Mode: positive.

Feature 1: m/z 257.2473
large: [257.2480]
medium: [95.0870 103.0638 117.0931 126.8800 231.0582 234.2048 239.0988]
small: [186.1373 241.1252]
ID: Tentative composition C16H33O2+. RT = 1.0 min

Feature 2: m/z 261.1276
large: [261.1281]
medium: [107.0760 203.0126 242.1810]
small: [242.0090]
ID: Tentative composition C10H22NaO6+. Another ion of the same compound would help confirm this. RT = 1.8 min

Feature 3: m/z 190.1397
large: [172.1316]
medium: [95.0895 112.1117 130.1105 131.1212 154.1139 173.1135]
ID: Mass differences fit NH3 to 173.1135. No confident formula. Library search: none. RT = 2.0 min

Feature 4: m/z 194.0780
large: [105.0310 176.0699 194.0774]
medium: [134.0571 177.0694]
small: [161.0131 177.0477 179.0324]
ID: Likely formula C8H13NO3 ([M+Na]+, ion C8H13NNaO3+). Another ion of the same compound would help confirm this. RT = 2.3 min.
Assigned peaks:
- m/z 194.0774 C8H13NNaO3+ (precursor)
- m/z 176.0699 C8H11NNaO2+ (H2O lost)
- m/z 134.0571 C6H9NNaO+ (C2H4O2 lost)
- m/z 105.0310 C5H6NaO+ (C3H7NO2 lost)

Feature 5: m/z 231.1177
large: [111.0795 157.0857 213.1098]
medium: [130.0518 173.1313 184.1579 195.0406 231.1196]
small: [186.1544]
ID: Tentative formulas, best first: C9H20NaO5+ 0.13. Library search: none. RT = 2.6 min

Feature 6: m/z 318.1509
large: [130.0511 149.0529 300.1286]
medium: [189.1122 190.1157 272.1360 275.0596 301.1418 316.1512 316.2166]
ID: Tentative composition C14H24NO7+. This scan alone may not settle the call. Much of the strong signal is not assigned to this ion. RT = 2.7 min

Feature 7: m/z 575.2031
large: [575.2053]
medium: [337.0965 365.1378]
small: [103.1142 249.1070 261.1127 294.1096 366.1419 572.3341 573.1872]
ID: Tentative composition C27H36NaO12+. This scan alone may not settle the call. RT = 2.8 min.
Assigned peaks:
- m/z 575.2053 C27H36NaO12+ (precursor)
- m/z 365.1378 C20H22NaO5+

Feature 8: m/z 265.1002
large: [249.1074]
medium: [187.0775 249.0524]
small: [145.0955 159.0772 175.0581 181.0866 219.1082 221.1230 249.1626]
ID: Tentative formulas, best first: C13H17N2O2S+ 0.41. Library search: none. RT = 2.8 min

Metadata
Source: Homo sapiens
Instrument: maXis
Preparation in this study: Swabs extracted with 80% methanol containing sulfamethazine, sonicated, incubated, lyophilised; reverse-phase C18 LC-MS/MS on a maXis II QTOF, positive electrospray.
Treatment: decomposition of donor body outdoors
Method: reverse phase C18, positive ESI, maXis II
Clinical group: deceased
Extract: 80% methanol
Material: skin swab
Data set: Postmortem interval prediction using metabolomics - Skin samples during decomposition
